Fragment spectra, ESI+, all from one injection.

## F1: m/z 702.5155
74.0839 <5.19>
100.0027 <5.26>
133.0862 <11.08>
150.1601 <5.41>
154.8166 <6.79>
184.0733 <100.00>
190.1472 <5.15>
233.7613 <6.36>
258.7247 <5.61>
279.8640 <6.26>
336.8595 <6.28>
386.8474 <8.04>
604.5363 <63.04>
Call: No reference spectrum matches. No confident formula. Small ions: 133.0862 C6H13O3+, 100.0027 C3H2NO3+. RT 841 s.

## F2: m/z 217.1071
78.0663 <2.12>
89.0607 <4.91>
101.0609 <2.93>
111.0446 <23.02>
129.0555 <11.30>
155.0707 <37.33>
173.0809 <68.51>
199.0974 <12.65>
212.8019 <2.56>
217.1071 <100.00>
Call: Composition C10H17O5+; not identified further. A better scan would help confirm this. Estimated probability 0.97. RT 828 s.
Peak formulas, by exact mass: 217.1071: C10H17O5+ (precursor) | 199.0974: C10H15O4+ loss of H2O | 173.0809: C8H13O4+ loss of C2H4O | 155.0707: C8H11O3+ loss of C2H6O2 | 129.0555: C6H9O3+ loss of C4H8O2 | 111.0446: C6H7O2+ | 89.0607: C4H9O2+

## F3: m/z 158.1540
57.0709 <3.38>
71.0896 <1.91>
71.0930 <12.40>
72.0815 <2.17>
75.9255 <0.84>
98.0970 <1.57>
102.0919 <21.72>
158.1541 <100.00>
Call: Ion C9H20NO+, likely [M+H]+ of C9H19NO; structure open. Estimated probability 0.86. RT 836 s.
Peak formulas, by exact mass: 158.1541: C9H20NO+ (precursor) | 102.0919: C5H12NO+ loss of C4H8 | 98.0970: C6H12N+ loss of C3H8O | 72.0815: C4H10N+ loss of C5H10O | 57.0709: C4H9+
Ranked candidates for C9H19NO [M+H]+: 0.11 N,N-dibutylformamide, CCCCN(C=O)CCCC | 0.07 N-tert-butyl-2,2-dimethylpropanamide, CC(C)(C)NC(=O)C(C)(C)C | 0.82 not listed

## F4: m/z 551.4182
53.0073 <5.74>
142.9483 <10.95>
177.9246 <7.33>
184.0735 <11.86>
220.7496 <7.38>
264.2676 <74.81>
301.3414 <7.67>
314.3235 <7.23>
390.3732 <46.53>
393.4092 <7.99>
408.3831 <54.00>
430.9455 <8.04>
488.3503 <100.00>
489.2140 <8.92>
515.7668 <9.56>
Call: Ion formula probably C28H60N2O6P+. Estimated probability 0.67. RT 825 s.
Peak formulas, by exact mass: 488.3503: C26H51NO5P+ loss of C2H9NO | 408.3831: C26H50NO2+ | 393.4092: C27H53O+ | 390.3732: C26H48NO+
Ranked candidates for C28H56NO6P [M+NH4]+: 0.09 CCCCCCCCCCCCCC=CC(O)C(COP(=O)(O)OCC)NC(=O)CCCCCCC (in silico) | 0.91 not listed

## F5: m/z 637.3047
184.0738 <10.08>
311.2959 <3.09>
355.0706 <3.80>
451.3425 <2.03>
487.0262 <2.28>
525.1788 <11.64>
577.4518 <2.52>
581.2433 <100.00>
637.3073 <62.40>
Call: Ion formula probably C33H51O8P2+. This ion alone may not settle the call. Estimated probability 0.63. RT 823 s.
Peak formulas, by exact mass: 637.3073: C33H51O8P2+ (precursor) | 581.2433: C29H43O8P2+ loss of C4H8 | 525.1788: C25H35O8P2+

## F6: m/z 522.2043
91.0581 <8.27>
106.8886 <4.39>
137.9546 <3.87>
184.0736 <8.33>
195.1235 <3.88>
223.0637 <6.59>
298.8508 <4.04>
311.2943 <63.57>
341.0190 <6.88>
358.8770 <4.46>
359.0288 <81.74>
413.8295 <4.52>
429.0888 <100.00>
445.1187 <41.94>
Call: Reads as siloxane background ion. Estimated probability 0.95. RT 843 s.

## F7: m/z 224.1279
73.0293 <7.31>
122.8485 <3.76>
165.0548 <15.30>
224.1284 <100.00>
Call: Composition C12H18NO3+; not identified further. A better scan would help confirm this. Estimated probability 0.94. RT 853 s.
Peak formulas, by exact mass: 224.1284: C12H18NO3+ (precursor) | 165.0548: C9H9O3+ loss of C3H9N | 73.0293: C3H5O2+

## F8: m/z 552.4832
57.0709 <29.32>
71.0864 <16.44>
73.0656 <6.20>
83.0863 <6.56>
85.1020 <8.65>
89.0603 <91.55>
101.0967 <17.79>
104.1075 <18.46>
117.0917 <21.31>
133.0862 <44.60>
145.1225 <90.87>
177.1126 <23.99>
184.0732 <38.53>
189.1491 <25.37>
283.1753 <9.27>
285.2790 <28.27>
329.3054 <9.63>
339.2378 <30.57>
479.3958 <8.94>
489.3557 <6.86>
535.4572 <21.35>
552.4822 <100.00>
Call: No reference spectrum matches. No confident formula. Mass differences fit NH3 to 535.4572. Small ions: 145.1225 C8H17O2+, 133.0862 C6H13O3+, 117.0917 C6H13O2+, 104.1075 C5H14NO+, 101.0967 C6H13O+, 89.0603 C4H9O2+, 85.1020 C6H13+, 83.0863 C6H11+, 73.0656 C4H9O+. RT 848 s.

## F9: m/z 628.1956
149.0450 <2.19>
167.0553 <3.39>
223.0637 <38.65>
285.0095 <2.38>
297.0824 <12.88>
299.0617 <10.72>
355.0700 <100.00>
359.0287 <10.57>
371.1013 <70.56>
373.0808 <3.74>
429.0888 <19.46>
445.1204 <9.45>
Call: Reads as siloxane background ion. Estimated probability 0.95. RT 828 s.

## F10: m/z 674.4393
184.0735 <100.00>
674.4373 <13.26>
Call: Probably PS 29:1, C35H66NO10P, as [M+H-H2O]+. Estimated probability 0.80. RT 830 s.

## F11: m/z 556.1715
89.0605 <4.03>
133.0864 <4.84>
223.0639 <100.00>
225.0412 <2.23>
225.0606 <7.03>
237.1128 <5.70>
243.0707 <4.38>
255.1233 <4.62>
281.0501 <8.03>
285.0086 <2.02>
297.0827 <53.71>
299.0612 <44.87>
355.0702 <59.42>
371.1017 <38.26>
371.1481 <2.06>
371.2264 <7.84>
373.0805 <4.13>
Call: Reads as siloxane background ion. Estimated probability 0.95. RT 851 s.

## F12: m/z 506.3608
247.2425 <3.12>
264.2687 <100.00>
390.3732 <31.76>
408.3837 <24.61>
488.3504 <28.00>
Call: Probably CerP 26:1;O2, C26H52NO6P, as [M+H]+. Estimated probability 0.80. RT 840 s.
Peak formulas, by exact mass: 488.3504: C26H51NO5P+ loss of H2O | 408.3837: C26H50NO2+ loss of H3PO4 | 264.2687: C18H34N+

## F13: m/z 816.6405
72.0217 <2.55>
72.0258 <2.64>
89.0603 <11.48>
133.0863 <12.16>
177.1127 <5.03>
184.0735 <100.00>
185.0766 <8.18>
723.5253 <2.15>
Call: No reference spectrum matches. No confident formula. Small ions: 133.0863 C6H13O3+, 89.0603 C4H9O2+. RT 842 s.

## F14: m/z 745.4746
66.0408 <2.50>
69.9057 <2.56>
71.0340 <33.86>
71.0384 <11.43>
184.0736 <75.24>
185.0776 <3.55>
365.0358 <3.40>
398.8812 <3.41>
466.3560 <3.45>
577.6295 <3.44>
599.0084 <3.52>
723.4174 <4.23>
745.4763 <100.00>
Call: A weak lead: PS 32:4, C38H66NO10P, [M+NH4]+. Estimated probability 0.50. RT 835 s.

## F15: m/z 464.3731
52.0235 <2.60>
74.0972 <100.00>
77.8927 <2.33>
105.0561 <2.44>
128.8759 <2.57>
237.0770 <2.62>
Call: Ion formula probably C28H50NO4+. Estimated probability 0.62. RT 852 s.
Peak formulas, by exact mass: 74.0972: C4H12N+

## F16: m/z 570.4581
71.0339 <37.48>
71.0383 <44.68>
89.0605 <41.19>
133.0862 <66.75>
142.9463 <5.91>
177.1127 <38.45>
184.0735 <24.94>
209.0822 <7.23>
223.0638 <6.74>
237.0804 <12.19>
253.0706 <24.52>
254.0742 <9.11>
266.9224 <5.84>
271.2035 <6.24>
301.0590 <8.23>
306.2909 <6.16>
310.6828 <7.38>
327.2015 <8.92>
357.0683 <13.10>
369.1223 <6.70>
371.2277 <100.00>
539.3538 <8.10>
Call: Ion formula probably C29H64NO9+. Estimated probability 0.56. RT 845 s.
Peak formulas, by exact mass: 371.2277: C16H35O9+ | 327.2015: C14H31O8+ | 177.1127: C8H17O4+ | 133.0862: C6H13O3+ | 89.0605: C4H9O2+
Ranked candidates for C29H60O9 [M+NH4]+: 0.07 CCCCCCCCCCCCCOCCOCCOCCOCCOCCOCCOCCOCCO | 0.04 CC(C)CCCCCCCCCCOCCOCCOCCOCCOCCOCCOCCOCCO | 0.89 not listed

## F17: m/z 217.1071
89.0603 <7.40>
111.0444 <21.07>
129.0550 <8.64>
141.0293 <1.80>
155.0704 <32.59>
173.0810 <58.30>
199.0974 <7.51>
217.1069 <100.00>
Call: [M+H]+ of C10H16O5; best candidate, uncertain: Lactone G (AA-DEG), O=C1CCCCC(=O)OCCOCCO1. A better scan would help confirm this. Estimated probability 0.58. RT 850 s.
Peak formulas, by exact mass: 217.1069: C10H17O5+ (precursor) | 199.0974: C10H15O4+ loss of H2O | 173.0810: C8H13O4+ loss of C2H4O | 155.0704: C8H11O3+ loss of C2H6O2 | 129.0550: C6H9O3+ loss of C4H8O2 | 111.0444: C6H7O2+ | 89.0603: C4H9O2+
Ranked candidates for C10H16O5 [M+H]+: 0.58 Lactone G (AA-DEG), O=C1CCCCC(=O)OCCOCCO1 | 0.42 not listed

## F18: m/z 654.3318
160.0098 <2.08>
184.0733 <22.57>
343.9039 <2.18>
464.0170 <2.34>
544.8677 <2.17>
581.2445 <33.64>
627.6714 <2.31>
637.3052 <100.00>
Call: Ion formula probably C33H54NO8P2+. A better scan would help confirm this. Estimated probability 0.79. RT 831 s.
Peak formulas, by exact mass: 637.3052: C33H51O8P2+ loss of NH3 | 581.2445: C29H43O8P2+ loss of C4H11N

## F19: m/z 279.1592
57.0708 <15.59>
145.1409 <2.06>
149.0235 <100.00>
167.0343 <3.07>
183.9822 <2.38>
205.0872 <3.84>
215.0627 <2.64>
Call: Tentatively Dibutyl phthalate, CCCCOC(=O)c1ccccc1C(=O)OCCCC or a related isomer (C16H22O4, [M+H]+). Likely class: Benzene and substituted derivatives. Estimated probability 0.55. RT 842 s.
Peak formulas, by exact mass: 149.0235: C8H5O3+ | 57.0708: C4H9+
Ranked candidates for C16H22O4 [M+H]+: 0.55 Dibutyl phthalate, CCCCOC(=O)c1ccccc1C(=O)OCCCC | 0.11 Diisobutyl phthalate, CC(C)COC(=O)c1ccccc1C(=O)OCC(C)C | 0.34 not listed

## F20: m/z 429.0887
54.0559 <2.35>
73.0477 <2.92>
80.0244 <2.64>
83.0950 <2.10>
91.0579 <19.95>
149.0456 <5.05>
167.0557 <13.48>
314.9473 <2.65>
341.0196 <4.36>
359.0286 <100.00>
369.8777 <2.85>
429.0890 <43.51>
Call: Reads as siloxane background ion. Estimated probability 0.95. RT 824 s.

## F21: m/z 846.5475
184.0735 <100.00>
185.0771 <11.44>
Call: Ion formula probably C44H81NO12P+. Estimated probability 0.81. RT 826 s.

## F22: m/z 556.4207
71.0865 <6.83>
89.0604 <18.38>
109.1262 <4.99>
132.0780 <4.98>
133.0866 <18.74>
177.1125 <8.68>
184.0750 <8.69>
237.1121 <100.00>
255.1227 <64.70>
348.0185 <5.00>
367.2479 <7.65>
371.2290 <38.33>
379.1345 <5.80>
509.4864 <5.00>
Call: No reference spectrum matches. Candidate ion formulas, none certain: C31H58NO7+ (74% of fragment height). If C31H58NO7+: fragments: 367.2479 C21H35O5+, 255.1227 C13H19O5+, 237.1121 C13H17O4+, 71.0865 C5H11+. RT 847 s.

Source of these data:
Sample origin: Mus musculus
MS platform: Q Exactive
Sample metadata: extract: chloroform lipid extract, 3x diluted; material: whole brain; genotype: wild type
Study: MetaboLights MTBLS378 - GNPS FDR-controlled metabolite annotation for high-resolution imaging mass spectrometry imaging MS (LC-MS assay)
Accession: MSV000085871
